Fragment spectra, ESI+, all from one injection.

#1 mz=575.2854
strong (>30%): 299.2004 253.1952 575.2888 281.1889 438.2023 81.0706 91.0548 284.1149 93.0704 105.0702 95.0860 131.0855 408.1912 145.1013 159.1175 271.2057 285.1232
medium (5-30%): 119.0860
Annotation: Ion formula probably C31H43O10+. Estimated probability 0.81. CE 27.5.
Fragment ions: 81.0706 C6H9+ | 91.0548 C7H7+ | 93.0704 C7H9+ | 95.0860 C7H11+ | 105.0702 C8H9+ | 119.0860 C9H11+ | 131.0855 C10H11+ | 145.1013 C11H13+ | 159.1175 C12H15+ | 253.1952 C19H25+ | 271.2057 C19H27O+ | 299.2004 C20H27O2+ | 575.2888 precursor

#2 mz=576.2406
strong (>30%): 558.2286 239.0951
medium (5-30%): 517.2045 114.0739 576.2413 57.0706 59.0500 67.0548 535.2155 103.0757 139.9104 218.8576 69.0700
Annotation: Small ions: 103.0757 C5H11O2+, 69.0700 C5H9+, 67.0548 C5H7+. Tentative formulas, best first: C24H38N3O13+, score 0.11. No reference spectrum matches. CE 27.5.

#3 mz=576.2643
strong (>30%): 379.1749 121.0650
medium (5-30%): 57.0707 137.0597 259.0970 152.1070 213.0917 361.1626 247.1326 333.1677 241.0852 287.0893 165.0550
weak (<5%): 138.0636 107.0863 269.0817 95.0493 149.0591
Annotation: Ion formula probably C26H42NO13+. Estimated probability 0.80. CE 27.5.
Fragment ions: 57.0707 C4H9+ | 95.0493 C6H7O+ | 107.0863 C8H11+ | 121.0650 C8H9O+ | 137.0597 C8H9O2+ | 149.0591 C9H9O2+ | 152.1070 C9H14NO+ | 165.0550 C9H9O3+ | 213.0917 C14H13O2+ | 247.1326 C15H19O3+ | 259.0970 C15H15O4+ | 269.0817 C16H13O4+ | 379.1749 C20H27O7+ loss of C6H15NO6

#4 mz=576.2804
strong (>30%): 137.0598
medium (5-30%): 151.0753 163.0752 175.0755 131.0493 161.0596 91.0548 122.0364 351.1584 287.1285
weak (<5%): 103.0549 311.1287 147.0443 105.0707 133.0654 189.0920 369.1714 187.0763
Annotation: Tentatively COc1cc(CC(CO)C(CO)Cc2ccc(OC(CO)C(O)c3ccc(O)c(OC)c3)c(OC)c2)ccc1O or a related isomer (C30H38O10, [M+NH4]+). Class: Dibenzylbutane lignans. Estimated probability 0.52. CE 27.5.
Fragment ions: 91.0548 C7H7+ | 103.0549 C8H7+ | 131.0493 C9H7O+ | 137.0598 C8H9O2+ | 151.0753 C9H11O2+ | 161.0596 C10H9O2+ | 163.0752 C10H11O2+ | 175.0755 C11H11O2+ | 287.1285 C17H19O4+ | 351.1584 C22H23O4+
Candidates for C30H38O10 [M+NH4]+, with the chance of each: COc1cc(CC(CO)C(CO)Cc2ccc(OC(CO)C(O)c3ccc(O)c(OC)c3)c(OC)c2)ccc1O, p=33% | something else, p=67%

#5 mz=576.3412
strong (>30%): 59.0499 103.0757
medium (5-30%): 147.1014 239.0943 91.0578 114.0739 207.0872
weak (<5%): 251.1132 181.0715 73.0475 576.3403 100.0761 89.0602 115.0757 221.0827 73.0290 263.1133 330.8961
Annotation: Small ions: 147.1014 C7H15O3+, 103.0757 C5H11O2+. No confident formula. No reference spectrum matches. CE 27.5.

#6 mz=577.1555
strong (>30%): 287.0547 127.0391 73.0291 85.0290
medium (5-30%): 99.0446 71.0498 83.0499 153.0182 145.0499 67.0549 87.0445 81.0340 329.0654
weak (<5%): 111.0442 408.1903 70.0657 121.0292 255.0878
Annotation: Tentatively CC1OC(OC2C(Oc3c(-c4ccc(O)cc4)oc4cc(O)cc(O)c4c3=O)OC(C)C(O)C2O)C(O)C(O)C1=O or a related isomer (C27H28O14, [M+H]+). Class: Flavonoids. Estimated probability 0.51. CE 27.5.
Fragment ions: 67.0549 C5H7+ | 71.0498 C4H7O+ | 73.0291 C3H5O2+ | 81.0340 C5H5O+ | 83.0499 C5H7O+ | 85.0290 C4H5O2+ | 87.0445 C4H7O2+ | 99.0446 C5H7O2+ | 111.0442 C6H7O2+ | 127.0391 C6H7O3+ | 145.0499 C6H9O4+ | 153.0182 C7H5O4+ | 287.0547 C15H11O6+ | 329.0654 C17H13O7+

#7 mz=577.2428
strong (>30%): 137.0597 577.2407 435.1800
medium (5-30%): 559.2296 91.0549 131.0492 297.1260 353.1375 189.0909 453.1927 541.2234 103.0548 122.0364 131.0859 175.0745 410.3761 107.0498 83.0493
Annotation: Small ions: 131.0859 C10H11+, 107.0498 C7H7O+, 103.0548 C8H7+, 83.0493 C5H7O+. No confident formula. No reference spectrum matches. CE 27.5.

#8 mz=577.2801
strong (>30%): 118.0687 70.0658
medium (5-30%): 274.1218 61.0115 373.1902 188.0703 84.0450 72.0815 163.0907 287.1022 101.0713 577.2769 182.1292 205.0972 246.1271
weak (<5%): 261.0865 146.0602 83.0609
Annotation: Small ions: 101.0713 C4H9N2O+, 84.0450 C4H6NO+. No confident formula. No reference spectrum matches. CE 27.5.

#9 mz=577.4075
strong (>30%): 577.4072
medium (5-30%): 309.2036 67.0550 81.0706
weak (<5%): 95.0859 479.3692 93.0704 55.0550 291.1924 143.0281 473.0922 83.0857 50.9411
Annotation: Ion formula probably C32H58NaO7+. Estimated probability 0.79. CE 27.5.
Fragment ions: 55.0550 C4H7+ | 67.0550 C5H7+ | 81.0706 C6H9+ | 83.0857 C6H11+ | 93.0704 C7H9+ | 95.0859 C7H11+ | 309.2036 C16H30NaO4+ | 577.4072 precursor

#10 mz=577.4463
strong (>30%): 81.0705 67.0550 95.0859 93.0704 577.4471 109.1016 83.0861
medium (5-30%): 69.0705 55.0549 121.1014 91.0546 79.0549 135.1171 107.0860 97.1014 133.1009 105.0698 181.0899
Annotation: Ion formula probably C33H62NaO6+. The call may need more than this one scan. Estimated probability 0.55. CE 27.5.
Fragment ions: 55.0549 C4H7+ | 67.0550 C5H7+ | 69.0705 C5H9+ | 79.0549 C6H7+ | 81.0705 C6H9+ | 83.0861 C6H11+ | 91.0546 C7H7+ | 93.0704 C7H9+ | 95.0859 C7H11+ | 97.1014 C7H13+ | 105.0698 C8H9+ | 107.0860 C8H11+ | 109.1016 C8H13+ | 121.1014 C9H13+ | 133.1009 C10H13+ | 135.1171 C10H15+ | 577.4471 precursor

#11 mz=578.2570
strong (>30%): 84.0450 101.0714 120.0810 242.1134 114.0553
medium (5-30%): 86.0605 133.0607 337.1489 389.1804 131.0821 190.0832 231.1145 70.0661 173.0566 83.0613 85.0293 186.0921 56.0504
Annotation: Ion formula probably C25H36N7O9+. Estimated probability 0.59. CE 27.5.
Fragment ions: 56.0504 C3H6N+ | 70.0661 C4H8N+ | 83.0613 C4H7N2+ | 84.0450 C4H6NO+ | 85.0293 C4H5O2+ | 86.0605 C4H8NO+ | 101.0714 C4H9N2O+ | 114.0553 C5H8NO2+ | 120.0810 C8H10N+ | 131.0821 C5H11N2O2+ | 133.0607 C4H9N2O3+ | 186.0921 C12H12NO+ | 242.1134 C10H16N3O4+ | 337.1489 C14H25O9+ | 389.1804 C18H29O9+ loss of C7H7N7

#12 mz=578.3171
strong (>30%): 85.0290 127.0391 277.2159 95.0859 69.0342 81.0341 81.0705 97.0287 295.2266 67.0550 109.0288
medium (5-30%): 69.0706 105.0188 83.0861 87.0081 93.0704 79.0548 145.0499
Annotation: Ion formula probably C27H48NO12+. Estimated probability 0.81. CE 27.5.
Fragment ions: 67.0550 C5H7+ | 69.0342 C4H5O+ | 69.0706 C5H9+ | 79.0548 C6H7+ | 81.0341 C5H5O+ | 81.0705 C6H9+ | 83.0861 C6H11+ | 85.0290 C4H5O2+ | 87.0081 C3H3O3+ | 93.0704 C7H9+ | 95.0859 C7H11+ | 97.0287 C5H5O2+ | 105.0188 C3H5O4+ | 109.0288 C6H5O2+ | 127.0391 C6H7O3+ | 145.0499 C6H9O4+ | 277.2159 C18H29O2+ | 295.2266 C18H31O3+

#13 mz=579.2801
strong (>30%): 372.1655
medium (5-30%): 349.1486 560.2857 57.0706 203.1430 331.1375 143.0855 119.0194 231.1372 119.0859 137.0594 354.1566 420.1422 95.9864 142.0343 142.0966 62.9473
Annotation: Small ions: 143.0855 C11H11+, 119.0859 C9H11+. No confident formula. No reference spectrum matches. CE 27.5.

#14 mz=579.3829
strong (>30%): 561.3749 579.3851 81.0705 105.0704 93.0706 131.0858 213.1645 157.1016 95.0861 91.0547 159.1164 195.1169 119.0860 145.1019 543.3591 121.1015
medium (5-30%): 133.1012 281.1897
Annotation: Small ions: 157.1016 C12H13+, 133.1012 C10H13+, 131.0858 C10H11+, 121.1015 C9H13+, 119.0860 C9H11+, 105.0704 C8H9+, 95.0861 C7H11+, 91.0547 C7H7+, 81.0705 C6H9+. Possible markers: 91.0547 (benzyl or tropylium). No confident formula. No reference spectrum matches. CE 27.5.

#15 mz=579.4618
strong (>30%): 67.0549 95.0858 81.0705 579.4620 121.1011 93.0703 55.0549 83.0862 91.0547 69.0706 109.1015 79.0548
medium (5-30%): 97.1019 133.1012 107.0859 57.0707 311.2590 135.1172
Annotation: Likely formula C35H62O6 ([M+H]+, ion C35H63O6+). Estimated probability 0.71. CE 27.5.
Fragment ions: 55.0549 C4H7+ | 57.0707 C4H9+ | 67.0549 C5H7+ | 69.0706 C5H9+ | 79.0548 C6H7+ | 81.0705 C6H9+ | 83.0862 C6H11+ | 91.0547 C7H7+ | 93.0703 C7H9+ | 95.0858 C7H11+ | 97.1019 C7H13+ | 107.0859 C8H11+ | 109.1015 C8H13+ | 121.1011 C9H13+ | 133.1012 C10H13+ | 135.1172 C10H15+ | 311.2590 C19H35O3+ | 579.4620 precursor

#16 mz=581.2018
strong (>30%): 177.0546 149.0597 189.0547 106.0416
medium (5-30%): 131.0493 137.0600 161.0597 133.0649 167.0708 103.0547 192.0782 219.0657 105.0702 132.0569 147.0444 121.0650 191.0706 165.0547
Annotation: Ion formula probably C31H33O11+. Estimated probability 0.79. CE 27.5.
Fragment ions: 103.0547 C8H7+ | 105.0702 C8H9+ | 106.0416 C7H6O+• | 121.0650 C8H9O+ | 131.0493 C9H7O+ | 132.0569 C9H8O+• | 133.0649 C9H9O+ | 137.0600 C8H9O2+ | 147.0444 C9H7O2+ | 149.0597 C9H9O2+ | 161.0597 C10H9O2+ | 165.0547 C9H9O3+ | 167.0708 C9H11O3+ | 177.0546 C10H9O3+ | 189.0547 C11H9O3+ | 191.0706 C11H11O3+ | 192.0782 C11H12O3+• | 219.0657 C12H11O4+

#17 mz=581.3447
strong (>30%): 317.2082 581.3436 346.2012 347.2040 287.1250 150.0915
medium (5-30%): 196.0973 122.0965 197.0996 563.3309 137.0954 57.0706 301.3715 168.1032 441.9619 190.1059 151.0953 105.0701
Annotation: Small ions: 150.0915 C9H12NO+, 122.0965 C8H12N+, 105.0701 C8H9+. No confident formula. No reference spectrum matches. CE 27.5.

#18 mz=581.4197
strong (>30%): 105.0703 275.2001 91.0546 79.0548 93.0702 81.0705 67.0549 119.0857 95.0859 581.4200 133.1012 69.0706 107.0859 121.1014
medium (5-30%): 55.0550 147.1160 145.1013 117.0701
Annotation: Tentative formulas, best first: C37H57O5+, score 0.80. Assuming C37H57O5+: fragments: 275.2001 C18H27O2+, 147.1160 C11H15+, 145.1013 C11H13+, 133.1012 C10H13+, 121.1014 C9H13+, 119.0857 C9H11+, 117.0701 C9H9+, 107.0859 C8H11+, 105.0703 C8H9+, 95.0859 C7H11+, 93.0702 C7H9+, 91.0546 C7H7+, 81.0705 C6H9+, 79.0548 C6H7+, 69.0706 C5H9+, 67.0549 C5H7+, 55.0550 C4H7+. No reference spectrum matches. CE 27.5.

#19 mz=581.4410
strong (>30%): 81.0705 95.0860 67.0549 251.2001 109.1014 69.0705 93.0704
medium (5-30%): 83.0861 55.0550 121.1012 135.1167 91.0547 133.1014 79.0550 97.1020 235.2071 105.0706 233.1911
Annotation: Small ions: 135.1167 C10H15+, 133.1014 C10H13+, 121.1012 C9H13+, 109.1014 C8H13+, 95.0860 C7H11+, 93.0704 C7H9+, 91.0547 C7H7+, 83.0861 C6H11+, 81.0705 C6H9+. Possible markers: 91.0547 (benzyl or tropylium). No confident formula. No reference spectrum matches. CE 27.5.

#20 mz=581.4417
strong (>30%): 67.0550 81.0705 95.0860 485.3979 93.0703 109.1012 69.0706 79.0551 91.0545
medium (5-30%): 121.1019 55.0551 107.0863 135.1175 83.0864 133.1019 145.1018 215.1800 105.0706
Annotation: Small ions: 145.1018 C11H13+, 135.1175 C10H15+, 121.1019 C9H13+, 109.1012 C8H13+, 95.0860 C7H11+, 93.0703 C7H9+, 91.0545 C7H7+. Possible markers: 91.0545 (benzyl or tropylium). No confident formula. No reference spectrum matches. CE 27.5.

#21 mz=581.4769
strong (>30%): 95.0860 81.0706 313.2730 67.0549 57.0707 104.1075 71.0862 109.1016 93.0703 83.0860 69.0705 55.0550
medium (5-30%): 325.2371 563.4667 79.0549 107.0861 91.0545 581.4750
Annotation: Mass differences fit H2O to 563.4667. Small ions: 109.1016 C8H13+, 107.0861 C8H11+, 104.1075 C5H14NO+, 95.0860 C7H11+, 93.0703 C7H9+, 91.0545 C7H7+, 83.0860 C6H11+, 79.0549 C6H7+, 71.0862 C5H11+. Possible markers: 104.1075 (choline), 91.0545 (benzyl or tropylium). No confident formula. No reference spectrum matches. CE 27.5.

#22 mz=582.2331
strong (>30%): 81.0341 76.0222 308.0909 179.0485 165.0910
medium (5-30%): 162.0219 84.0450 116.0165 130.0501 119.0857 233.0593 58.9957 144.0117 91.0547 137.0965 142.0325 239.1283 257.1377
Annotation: Small ions: 137.0965 C9H13O+, 130.0501 C5H8NO3+, 119.0857 C9H11+, 91.0547 C7H7+, 84.0450 C4H6NO+, 81.0341 C5H5O+. Possible markers: 84.0450 (glutamate or glutamine fragment). No confident formula. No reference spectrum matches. CE 27.5.

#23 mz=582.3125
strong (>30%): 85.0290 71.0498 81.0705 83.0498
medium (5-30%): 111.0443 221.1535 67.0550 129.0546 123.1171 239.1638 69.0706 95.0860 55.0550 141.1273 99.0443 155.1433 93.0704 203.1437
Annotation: Ion formula probably C26H48NO13+. Estimated probability 0.82. CE 27.5.
Fragment ions: 55.0550 C4H7+ | 67.0550 C5H7+ | 69.0706 C5H9+ | 71.0498 C4H7O+ | 81.0705 C6H9+ | 83.0498 C5H7O+ | 85.0290 C4H5O2+ | 93.0704 C7H9+ | 95.0860 C7H11+ | 99.0443 C5H7O2+ | 111.0443 C6H7O2+ | 123.1171 C9H15+ | 129.0546 C6H9O3+ | 141.1273 C9H17O+ | 155.1433 C10H19O+ | 203.1437 C14H19O+ | 221.1535 C14H21O2+ | 239.1638 C14H23O3+
Candidates for C26H44O13 [M+NH4]+, with the chance of each: CCC1CCCC(OC2OC(CO)C(O)C3OC(C(=O)O)CCCCOC23)C1OC1OC(C)C(O)C(O)C1O, p=14% | CC1CCCC(OC2OC(CO)C(O)C3OC(C(=O)O)CCCCCOC23)C1OC1OC(C)C(O)C(O)C1O, p=13% | CC1CCCC(OC2OC(CO)C(O)C3OC(C=O)C(CO)CCCOC23)C1OC1OC(C)C(O)C(O)C1O, p=6% | CCC1CCCC(OC2OC(COC)C(O)C3OC(C(=O)O)CCCOC23)C1OC1OC(C)C(O)C(O)C1O, p=4% | something else, p=63%

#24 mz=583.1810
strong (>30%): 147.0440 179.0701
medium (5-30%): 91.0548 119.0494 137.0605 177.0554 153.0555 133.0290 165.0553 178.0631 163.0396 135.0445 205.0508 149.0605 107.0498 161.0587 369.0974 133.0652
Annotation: Ion formula probably C30H31O12+. Estimated probability 0.81. CE 27.5.
Fragment ions: 91.0548 C7H7+ | 107.0498 C7H7O+ | 119.0494 C8H7O+ | 133.0290 C8H5O2+ | 133.0652 C9H9O+ | 135.0445 C8H7O2+ | 137.0605 C8H9O2+ | 147.0440 C9H7O2+ | 149.0605 C9H9O2+ | 153.0555 C8H9O3+ | 163.0396 C9H7O3+ | 165.0553 C9H9O3+ | 177.0554 C10H9O3+ | 178.0631 C10H10O3+• | 179.0701 C10H11O3+ | 369.0974 C20H17O7+

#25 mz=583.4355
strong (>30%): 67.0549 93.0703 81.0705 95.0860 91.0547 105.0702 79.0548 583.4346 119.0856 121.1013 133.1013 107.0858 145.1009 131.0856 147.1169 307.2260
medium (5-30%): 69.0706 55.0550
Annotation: Ion formula probably C37H59O5+. CE 27.5.
Fragment ions: 55.0550 C4H7+ | 67.0549 C5H7+ | 69.0706 C5H9+ | 79.0548 C6H7+ | 81.0705 C6H9+ | 91.0547 C7H7+ | 93.0703 C7H9+ | 95.0860 C7H11+ | 105.0702 C8H9+ | 107.0858 C8H11+ | 119.0856 C9H11+ | 121.1013 C9H13+ | 131.0856 C10H11+ | 133.1013 C10H13+ | 145.1009 C11H13+ | 147.1169 C11H15+ | 583.4346 precursor

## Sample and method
Source given for the study: Ginkgo biloba
Acquired on: Q Exactive
Data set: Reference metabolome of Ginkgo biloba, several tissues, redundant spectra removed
